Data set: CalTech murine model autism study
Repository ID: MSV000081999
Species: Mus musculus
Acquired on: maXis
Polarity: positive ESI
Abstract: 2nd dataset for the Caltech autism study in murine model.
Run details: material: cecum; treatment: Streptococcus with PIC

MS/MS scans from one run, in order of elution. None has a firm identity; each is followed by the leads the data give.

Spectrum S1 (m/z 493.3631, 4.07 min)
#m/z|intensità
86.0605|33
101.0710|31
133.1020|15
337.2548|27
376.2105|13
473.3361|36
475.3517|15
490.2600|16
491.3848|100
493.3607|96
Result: Tentative composition C28H49N2O5+.

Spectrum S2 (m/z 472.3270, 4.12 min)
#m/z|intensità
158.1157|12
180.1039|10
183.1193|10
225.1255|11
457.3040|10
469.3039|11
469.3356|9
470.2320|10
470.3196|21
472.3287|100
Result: No confident match or formula.

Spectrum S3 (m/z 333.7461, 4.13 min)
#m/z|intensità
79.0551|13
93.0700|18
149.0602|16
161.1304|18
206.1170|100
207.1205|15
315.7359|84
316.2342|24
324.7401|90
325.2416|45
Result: Neutral losses: H2O to 315.7359. By mass alone: 93.0700 C7H9+, 79.0551 C6H7+.

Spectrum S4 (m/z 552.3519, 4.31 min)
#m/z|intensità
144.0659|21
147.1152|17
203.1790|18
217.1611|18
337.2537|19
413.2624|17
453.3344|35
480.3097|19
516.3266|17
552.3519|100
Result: By mass alone: 144.0659 C6H10NO3+.

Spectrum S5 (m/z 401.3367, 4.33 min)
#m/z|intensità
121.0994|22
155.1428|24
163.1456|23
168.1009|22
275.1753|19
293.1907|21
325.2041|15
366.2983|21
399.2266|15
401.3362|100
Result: Neutral losses: H2O + NH3 to 366.2983.

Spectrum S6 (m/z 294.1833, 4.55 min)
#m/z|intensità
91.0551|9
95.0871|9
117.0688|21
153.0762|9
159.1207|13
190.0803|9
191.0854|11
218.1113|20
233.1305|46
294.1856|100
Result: Tentative composition C20H24NO+.

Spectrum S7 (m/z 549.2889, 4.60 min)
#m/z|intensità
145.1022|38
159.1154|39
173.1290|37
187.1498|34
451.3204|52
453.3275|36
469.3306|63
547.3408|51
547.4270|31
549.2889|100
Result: Tentative composition C30H45O7S+. Another ion of the same compound would help confirm this.

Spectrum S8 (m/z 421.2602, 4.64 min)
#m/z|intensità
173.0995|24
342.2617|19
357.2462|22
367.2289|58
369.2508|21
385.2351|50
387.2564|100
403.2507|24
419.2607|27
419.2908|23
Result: Neutral losses: H2O to 403.2507, 3 H2O to 367.2289, CH2O2 + H2O to 357.2462.

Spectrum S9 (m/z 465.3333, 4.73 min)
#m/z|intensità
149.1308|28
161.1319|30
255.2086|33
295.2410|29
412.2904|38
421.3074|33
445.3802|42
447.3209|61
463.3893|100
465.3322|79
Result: Tentative composition C26H45N2O5+. The call may need more than this one scan.

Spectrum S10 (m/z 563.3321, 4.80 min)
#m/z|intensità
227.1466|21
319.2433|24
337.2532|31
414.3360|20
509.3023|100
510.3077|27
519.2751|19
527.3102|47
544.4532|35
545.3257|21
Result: Tentative composition C30H47N2O8+.
Peak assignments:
- 319.2433: C24H31+
- 337.2532: C24H33O+
- 414.3360: C27H44NO2+
- 509.3023: C30H41N2O5+ (3 H2O lost)
- 527.3102: C30H43N2O6+ (2 H2O lost)
- 545.3257: C30H45N2O7+ (H2O lost)

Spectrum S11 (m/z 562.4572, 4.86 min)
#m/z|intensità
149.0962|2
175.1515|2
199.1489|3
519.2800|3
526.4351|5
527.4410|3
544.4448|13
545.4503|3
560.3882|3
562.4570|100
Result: Tentative composition C33H60N3O4+.
Peak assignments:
- 149.0962: C10H13O+
- 199.1489: C15H19+
- 526.4351: C33H56N3O2+ (2 H2O lost)
- 544.4448: C33H58N3O3+ (H2O lost)
- 562.4570: precursor

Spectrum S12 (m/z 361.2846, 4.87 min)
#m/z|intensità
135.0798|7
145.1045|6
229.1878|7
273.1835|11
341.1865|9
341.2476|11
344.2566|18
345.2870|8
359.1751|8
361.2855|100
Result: Tentative composition C22H37N2O2+.

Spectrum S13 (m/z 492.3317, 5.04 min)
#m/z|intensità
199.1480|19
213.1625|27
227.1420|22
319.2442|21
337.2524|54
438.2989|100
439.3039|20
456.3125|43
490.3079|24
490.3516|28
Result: Tentative composition C28H46NO6+.

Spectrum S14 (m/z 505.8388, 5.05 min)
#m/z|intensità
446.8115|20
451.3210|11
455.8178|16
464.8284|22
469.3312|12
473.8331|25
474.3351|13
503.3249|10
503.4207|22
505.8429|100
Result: Not annotated.

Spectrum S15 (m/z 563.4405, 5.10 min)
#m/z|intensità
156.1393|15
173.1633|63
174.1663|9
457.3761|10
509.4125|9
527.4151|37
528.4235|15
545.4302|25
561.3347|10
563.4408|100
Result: Neutral losses: H2O to 545.4302, 3 H2O to 509.4125. By mass alone: 156.1393 C9H18NO+.

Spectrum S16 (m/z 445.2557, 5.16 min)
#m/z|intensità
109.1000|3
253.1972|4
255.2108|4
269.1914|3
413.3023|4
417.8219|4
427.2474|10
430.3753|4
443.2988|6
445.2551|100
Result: Tentative composition C24H38NaO6+.

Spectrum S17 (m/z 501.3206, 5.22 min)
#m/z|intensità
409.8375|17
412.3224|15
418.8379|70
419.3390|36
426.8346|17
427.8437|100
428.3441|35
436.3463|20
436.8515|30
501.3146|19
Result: The ion is C30H45O6+. A better scan would help confirm this. Much of the strong signal is not assigned to this ion.

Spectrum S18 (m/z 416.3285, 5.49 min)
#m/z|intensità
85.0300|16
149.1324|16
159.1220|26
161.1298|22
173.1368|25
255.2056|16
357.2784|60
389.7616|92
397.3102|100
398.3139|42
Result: By mass alone: 149.1324 C11H17+.

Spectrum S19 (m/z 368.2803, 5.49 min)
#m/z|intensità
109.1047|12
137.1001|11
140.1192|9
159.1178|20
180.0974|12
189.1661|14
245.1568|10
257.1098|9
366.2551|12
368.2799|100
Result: Tentative composition C21H38NO4+.

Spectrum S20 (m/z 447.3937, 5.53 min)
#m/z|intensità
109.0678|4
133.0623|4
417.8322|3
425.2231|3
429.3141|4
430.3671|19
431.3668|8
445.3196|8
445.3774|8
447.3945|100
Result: Tentative composition C28H51N2O2+.

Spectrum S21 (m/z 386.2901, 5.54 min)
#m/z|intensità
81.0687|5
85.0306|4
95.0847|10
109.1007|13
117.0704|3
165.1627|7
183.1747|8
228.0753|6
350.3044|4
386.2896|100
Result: Tentative composition C21H40NO5+.

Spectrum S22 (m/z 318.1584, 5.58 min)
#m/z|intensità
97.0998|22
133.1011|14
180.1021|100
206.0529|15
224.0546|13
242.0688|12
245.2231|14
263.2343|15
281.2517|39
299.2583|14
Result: By mass alone: 133.1011 C10H13+.

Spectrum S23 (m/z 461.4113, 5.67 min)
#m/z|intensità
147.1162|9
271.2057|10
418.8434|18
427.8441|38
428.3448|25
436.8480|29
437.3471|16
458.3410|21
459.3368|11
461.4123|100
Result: No confident match or formula.

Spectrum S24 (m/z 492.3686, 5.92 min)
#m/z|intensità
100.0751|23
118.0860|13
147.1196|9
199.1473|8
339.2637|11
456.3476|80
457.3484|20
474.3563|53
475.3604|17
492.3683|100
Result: C29H50NO5+; most likely C29H49NO5 as [M+H]+. No structure assigned. Likely class: Steroids and steroid derivatives.
Structure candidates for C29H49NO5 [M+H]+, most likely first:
- CC(CCC(=O)NCCCCC(=O)O)C1CCC2C3CC(O)C4CC(O)CCC4(C)C3CCC12C (in silico), p=6%
- Val-UDCA, CC(C)C(NC(=O)CCC(C)C1CCC2C3C(O)CC4CC(O)CCC4(C)C3CCC12C)C(=O)O, p=4%
- none of these, p=90%
Peak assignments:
- 100.0751: C5H10NO+
- 118.0860: C5H12NO2+
- 199.1473: C15H19+
- 456.3476: C29H46NO3+ (2 H2O lost)
- 474.3563: C29H48NO4+ (H2O lost)
- 492.3683: precursor

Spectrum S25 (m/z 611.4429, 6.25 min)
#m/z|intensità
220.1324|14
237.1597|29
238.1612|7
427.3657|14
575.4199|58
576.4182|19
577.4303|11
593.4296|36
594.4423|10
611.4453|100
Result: Tentative composition C37H59N2O5+.
Peak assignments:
- 220.1324: C13H18NO2+
- 237.1597: C13H21N2O2+
- 575.4199: C37H55N2O3+ (2 H2O lost)
- 593.4296: C37H57N2O4+ (H2O lost)
- 611.4453: precursor

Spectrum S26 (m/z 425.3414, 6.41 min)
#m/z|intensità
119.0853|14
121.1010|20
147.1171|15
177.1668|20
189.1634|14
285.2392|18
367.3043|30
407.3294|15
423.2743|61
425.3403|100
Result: Tentative composition C29H45O2+.

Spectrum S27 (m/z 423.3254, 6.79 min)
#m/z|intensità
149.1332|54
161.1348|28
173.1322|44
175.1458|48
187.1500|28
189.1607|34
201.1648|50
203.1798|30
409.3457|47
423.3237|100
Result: Tentative composition C29H43O2+.

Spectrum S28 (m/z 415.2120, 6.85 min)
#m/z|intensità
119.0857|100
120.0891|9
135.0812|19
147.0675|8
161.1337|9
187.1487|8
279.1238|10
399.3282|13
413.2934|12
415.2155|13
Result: C24H31O6+; most likely C24H30O6 as [M+H]+. No structure assigned.
Peak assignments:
- 119.0857: C9H11+
- 135.0812: C9H11O+
- 161.1337: C12H17+
- 187.1487: C14H19+
- 279.1238: C15H19O5+
- 415.2155: precursor

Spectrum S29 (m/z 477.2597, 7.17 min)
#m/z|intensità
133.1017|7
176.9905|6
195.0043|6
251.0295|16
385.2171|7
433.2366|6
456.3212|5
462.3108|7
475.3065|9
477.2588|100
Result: The ion is C21H43NaO8P+. Another ion of the same compound would help confirm this.

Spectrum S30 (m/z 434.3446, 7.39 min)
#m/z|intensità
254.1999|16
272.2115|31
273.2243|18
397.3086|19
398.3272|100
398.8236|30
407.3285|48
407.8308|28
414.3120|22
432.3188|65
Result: Unassigned.
